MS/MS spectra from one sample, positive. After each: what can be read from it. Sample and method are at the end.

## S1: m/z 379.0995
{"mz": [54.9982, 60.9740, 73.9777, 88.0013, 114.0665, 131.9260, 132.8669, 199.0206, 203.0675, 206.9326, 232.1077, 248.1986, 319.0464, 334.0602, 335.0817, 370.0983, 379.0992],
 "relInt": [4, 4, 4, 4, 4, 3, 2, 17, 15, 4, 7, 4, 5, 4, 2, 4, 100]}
Mass differences fit C6H8O6 to 203.0675. By mass alone: 114.0665 C4H8N3O+. Collision energy 10.

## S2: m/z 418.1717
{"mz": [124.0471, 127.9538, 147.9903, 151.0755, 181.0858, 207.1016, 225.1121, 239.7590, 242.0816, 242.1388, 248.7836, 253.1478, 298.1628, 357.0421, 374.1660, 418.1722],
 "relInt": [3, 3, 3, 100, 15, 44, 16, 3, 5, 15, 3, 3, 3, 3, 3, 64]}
Tentative composition C18H28NO10+. Collision energy 10.
Annotated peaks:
418.1722 = C18H28NO10+ precursor
242.1388 = C12H20NO4+
225.1121 = C12H17O4+
207.1016 = C12H15O3+
181.0858 = C10H13O3+
151.0755 = C9H11O2+

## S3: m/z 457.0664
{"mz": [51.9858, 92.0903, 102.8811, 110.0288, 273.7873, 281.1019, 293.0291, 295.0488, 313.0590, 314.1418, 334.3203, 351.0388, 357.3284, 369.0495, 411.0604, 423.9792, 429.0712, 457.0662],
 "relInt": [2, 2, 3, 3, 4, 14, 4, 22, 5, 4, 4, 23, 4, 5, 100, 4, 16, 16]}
Reads as metal adduct ion. Collision energy 10.

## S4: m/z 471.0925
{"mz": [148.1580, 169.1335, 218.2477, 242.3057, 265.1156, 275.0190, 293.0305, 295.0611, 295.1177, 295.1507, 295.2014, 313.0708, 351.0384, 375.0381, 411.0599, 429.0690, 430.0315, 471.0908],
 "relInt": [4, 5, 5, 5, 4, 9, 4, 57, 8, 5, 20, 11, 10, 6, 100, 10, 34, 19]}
Mass differences fit C6H8O6 to 295.0611. By mass alone: 169.1335 C9H17N2O+. Collision energy 10.

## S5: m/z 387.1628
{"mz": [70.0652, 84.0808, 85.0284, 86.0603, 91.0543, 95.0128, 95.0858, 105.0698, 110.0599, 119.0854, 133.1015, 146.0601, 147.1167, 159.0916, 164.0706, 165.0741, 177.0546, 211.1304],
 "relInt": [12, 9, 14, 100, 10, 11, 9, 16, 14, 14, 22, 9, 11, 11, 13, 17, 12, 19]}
Mass differences fit C6H8O6 to 211.1304. By mass alone: 159.0916 C10H11N2+, 147.1167 C11H15+, 133.1015 C10H13+, 119.0854 C9H11+, 110.0599 C6H8NO+, 105.0698 C8H9+, 95.0858 C7H11+, 95.0128 C5H3O2+, 91.0543 C7H7+, 86.0603 C4H8NO+, 85.0284 C4H5O2+, 84.0808 C5H10N+, 70.0652 C4H8N+. Candidate ion formulas, none certain: C14H23N6O7+, score 0.25. Collision energy 50.

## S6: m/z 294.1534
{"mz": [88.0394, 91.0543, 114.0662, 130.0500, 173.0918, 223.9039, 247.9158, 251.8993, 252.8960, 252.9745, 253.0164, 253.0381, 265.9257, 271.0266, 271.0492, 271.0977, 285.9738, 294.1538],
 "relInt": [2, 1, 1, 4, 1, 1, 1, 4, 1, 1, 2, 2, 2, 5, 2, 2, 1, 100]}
By mass alone: 130.0500 C5H8NO3+, 114.0662 C4H8N3O+, 91.0543 C7H7+, 88.0394 C3H6NO2+. Commonly read as 91.0543 (benzyl or tropylium), though other structures fit. Collision energy 15.

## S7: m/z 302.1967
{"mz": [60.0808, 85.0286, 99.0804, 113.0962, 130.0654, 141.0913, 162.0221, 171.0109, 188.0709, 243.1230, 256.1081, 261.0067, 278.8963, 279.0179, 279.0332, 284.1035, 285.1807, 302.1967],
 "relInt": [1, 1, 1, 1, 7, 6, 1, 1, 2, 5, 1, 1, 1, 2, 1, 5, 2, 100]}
Tentative composition C15H28NO5+. Collision energy 15.
Annotated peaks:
302.1967 = C15H28NO5+ precursor
243.1230 = C12H19O5+ (loss of C3H9N)
141.0913 = C8H13O2+
130.0654 = C9H8N+
113.0962 = C7H13O+
99.0804 = C6H11O+
85.0286 = C4H5O2+
60.0808 = C3H10N+

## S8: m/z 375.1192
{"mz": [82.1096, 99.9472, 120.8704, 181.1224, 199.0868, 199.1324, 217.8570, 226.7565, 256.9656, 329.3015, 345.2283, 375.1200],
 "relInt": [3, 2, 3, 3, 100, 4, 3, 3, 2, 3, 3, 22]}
Mass differences fit C6H8O6 to 199.0868. Candidate ion formulas, none certain: C18H19N2O7+, score 0.54. Top candidate: [M+H]+ of C18H18N2O7. Collision energy 15.

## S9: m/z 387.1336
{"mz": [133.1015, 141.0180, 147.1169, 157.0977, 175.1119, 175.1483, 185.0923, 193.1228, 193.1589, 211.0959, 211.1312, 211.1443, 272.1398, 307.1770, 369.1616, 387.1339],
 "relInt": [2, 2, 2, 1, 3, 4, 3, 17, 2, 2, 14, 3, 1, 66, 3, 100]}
Mass differences fit SO3 to 307.1770. Candidate ion formulas, none certain: C15H23N4O6S+, score 0.10. Collision energy 15.

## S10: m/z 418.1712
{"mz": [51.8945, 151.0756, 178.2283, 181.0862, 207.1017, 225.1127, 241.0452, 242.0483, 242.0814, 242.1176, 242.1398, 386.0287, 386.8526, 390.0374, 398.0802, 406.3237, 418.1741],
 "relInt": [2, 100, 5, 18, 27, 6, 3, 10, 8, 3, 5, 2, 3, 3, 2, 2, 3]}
Tentative composition C18H28NO10+. Collision energy 15.
Annotated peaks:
418.1741 = C18H28NO10+ precursor
242.1398 = C12H20NO4+
225.1127 = C12H17O4+
207.1017 = C12H15O3+
181.0862 = C10H13O3+
151.0756 = C9H11O2+

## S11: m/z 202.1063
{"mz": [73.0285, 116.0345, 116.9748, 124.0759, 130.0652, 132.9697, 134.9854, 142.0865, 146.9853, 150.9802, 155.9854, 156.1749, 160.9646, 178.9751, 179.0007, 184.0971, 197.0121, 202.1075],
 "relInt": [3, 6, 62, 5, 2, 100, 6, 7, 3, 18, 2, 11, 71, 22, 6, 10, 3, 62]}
By mass alone: 142.0865 C7H12NO2+, 116.0345 C4H6NO3+. Collision energy 20.

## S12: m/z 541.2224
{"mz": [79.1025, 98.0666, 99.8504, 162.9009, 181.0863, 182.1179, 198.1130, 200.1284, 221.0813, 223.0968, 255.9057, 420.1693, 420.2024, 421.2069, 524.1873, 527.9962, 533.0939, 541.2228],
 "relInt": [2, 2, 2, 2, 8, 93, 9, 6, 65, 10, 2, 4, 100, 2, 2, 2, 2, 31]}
Candidate ion formulas, none certain: C25H37N2O9S+, score 0.27. Collision energy 25.

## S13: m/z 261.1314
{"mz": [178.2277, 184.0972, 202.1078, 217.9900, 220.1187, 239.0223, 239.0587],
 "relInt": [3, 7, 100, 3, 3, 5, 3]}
The ion is C10H22NaO6+. Another ion of the same compound would help confirm this. Some main peaks are unassigned, so the spectrum may be mixed. Collision energy 20.

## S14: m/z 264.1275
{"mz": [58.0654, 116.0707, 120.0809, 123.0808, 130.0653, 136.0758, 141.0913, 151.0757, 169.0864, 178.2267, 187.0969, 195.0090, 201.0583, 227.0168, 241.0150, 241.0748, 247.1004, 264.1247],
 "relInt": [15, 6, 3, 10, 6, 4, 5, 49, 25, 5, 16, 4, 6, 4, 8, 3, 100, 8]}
Mass differences fit NH3 to 247.1004. Candidate ion formulas, none certain: C11H22NO4S+, score 0.67. Top candidate: [M+H]+ of C11H21NO4S. If C11H22NO4S+: assigned ions: 247.1004 C11H19O4S+, 201.0583 C9H13O3S+, 187.0969 C9H15O4+, 169.0864 C9H13O3+, 151.0757 C9H11O2+, 141.0913 C8H13O2+, 136.0758 C8H10NO+, 130.0653 C9H8N+, 123.0808 C8H11O+, 116.0707 C5H10NO2+, 58.0654 C3H8N+. Collision energy 20.

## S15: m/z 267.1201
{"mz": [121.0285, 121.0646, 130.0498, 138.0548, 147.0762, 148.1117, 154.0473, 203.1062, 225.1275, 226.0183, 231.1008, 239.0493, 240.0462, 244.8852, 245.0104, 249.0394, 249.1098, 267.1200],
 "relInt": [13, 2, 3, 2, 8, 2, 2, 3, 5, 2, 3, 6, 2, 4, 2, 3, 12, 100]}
Mass differences fit H2O to 249.1098. By mass alone: 147.0762 C5H11N2O3+, 130.0498 C5H8NO3+. Candidate ion formulas, none certain: C10H15N6O3+, score 0.50. Collision energy 20.

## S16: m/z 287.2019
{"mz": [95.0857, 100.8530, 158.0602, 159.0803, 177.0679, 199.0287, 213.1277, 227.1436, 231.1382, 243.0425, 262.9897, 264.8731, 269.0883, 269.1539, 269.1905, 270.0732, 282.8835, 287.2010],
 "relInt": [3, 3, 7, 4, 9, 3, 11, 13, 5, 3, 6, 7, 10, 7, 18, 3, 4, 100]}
Mass differences fit H2O to 269.1905, C4H8 to 231.1382. By mass alone: 159.0803 C11H11O+, 95.0857 C7H11+. Collision energy 20.

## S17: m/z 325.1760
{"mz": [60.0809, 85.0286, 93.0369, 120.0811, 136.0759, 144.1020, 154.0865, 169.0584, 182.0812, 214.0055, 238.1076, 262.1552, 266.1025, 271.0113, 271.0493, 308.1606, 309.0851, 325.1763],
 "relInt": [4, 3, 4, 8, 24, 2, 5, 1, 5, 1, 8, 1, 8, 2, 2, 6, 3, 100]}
Mass differences fit C3H9N to 266.1025. Candidate ion formulas, none certain: C16H25N2O5+, score 0.59. Top candidate: [M+H]+ of C16H24N2O5. If C16H25N2O5+: peaks explained: 266.1025 C13H16NO5+, 238.1076 C12H16NO4+, 182.0812 C9H12NO3+, 154.0865 C8H12NO2+, 144.1020 C7H14NO2+, 136.0759 C8H10NO+, 120.0811 C8H10N+, 85.0286 C4H5O2+, 60.0809 C3H10N+. Collision energy 20.

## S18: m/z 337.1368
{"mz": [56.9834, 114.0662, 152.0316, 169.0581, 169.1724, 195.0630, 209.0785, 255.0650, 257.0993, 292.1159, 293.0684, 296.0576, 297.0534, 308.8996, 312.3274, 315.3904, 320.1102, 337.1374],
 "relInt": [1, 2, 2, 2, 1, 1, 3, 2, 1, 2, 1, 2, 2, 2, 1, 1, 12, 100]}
Mass differences fit NH3 to 320.1102, CH3NO to 292.1159. By mass alone: 114.0662 C4H8N3O+. Candidate ion formulas, none certain: C14H22N2NaO6+, score 0.10. Collision energy 20.

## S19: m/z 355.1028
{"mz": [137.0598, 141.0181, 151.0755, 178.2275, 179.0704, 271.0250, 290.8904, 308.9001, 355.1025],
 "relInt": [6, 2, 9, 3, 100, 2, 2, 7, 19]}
Mass differences fit C6H8O6 to 179.0704. Candidate ion formulas, none certain: C16H19O9+, score 0.81. Top candidate: [M+H]+ of C16H18O9. If C16H19O9+: fragment formulas: 179.0704 C10H11O3+, 151.0755 C9H11O2+, 137.0598 C8H9O2+. Collision energy 20.

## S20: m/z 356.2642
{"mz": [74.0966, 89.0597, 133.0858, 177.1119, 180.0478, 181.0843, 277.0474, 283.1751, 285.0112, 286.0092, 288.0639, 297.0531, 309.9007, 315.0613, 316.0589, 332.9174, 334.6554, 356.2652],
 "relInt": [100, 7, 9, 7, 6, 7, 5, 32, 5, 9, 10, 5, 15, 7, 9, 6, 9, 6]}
By mass alone: 133.0858 C6H13O3+, 89.0597 C4H9O2+, 74.0966 C4H12N+. Collision energy 20.

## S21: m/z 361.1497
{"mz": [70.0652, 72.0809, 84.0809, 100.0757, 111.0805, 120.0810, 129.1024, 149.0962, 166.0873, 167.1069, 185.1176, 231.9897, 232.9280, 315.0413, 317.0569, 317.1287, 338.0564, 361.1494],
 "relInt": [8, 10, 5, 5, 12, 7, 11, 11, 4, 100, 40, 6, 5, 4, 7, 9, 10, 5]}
Mass differences fit C6H8O6 to 185.1176. By mass alone: 167.1069 C10H15O2+, 149.0962 C10H13O+, 129.1024 C6H13N2O+, 120.0810 C8H10N+, 111.0805 C7H11O+, 72.0809 C4H10N+, 70.0652 C4H8N+. Collision energy 20.

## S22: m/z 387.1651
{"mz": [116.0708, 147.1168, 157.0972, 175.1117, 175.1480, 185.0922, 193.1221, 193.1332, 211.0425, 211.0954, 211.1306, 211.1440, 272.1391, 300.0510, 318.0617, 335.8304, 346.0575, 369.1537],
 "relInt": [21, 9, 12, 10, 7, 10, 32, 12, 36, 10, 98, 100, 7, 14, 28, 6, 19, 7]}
By mass alone: 157.0972 C7H13N2O2+, 147.1168 C11H15+, 116.0708 C5H10NO2+. Collision energy 20.

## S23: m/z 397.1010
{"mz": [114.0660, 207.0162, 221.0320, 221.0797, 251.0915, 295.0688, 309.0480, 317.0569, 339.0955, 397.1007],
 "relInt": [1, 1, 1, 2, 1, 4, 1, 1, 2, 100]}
By mass alone: 114.0660 C4H8N3O+. Candidate ion formulas, none certain: C16H13N8O5+, score 0.14. Collision energy 20.

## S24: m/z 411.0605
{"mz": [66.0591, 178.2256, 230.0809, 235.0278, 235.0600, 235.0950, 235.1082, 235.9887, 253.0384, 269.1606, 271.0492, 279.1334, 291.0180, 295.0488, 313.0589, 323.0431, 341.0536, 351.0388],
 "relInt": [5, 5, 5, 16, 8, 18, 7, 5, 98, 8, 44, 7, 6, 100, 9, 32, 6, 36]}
Mass differences fit C2H4O2 to 351.0388, C6H8O6 to 235.0278. Collision energy 20.

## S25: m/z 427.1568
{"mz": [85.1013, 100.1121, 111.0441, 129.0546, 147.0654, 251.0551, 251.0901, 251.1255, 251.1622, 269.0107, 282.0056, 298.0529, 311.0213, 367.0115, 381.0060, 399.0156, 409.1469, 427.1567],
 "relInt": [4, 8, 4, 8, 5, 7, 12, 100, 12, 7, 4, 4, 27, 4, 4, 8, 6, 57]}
Mass differences fit C6H8O6 to 251.1255. By mass alone: 129.0546 C6H9O3+, 100.1121 C6H14N+. Collision energy 20.

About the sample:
Organism listed for the study: Homo sapiens
Data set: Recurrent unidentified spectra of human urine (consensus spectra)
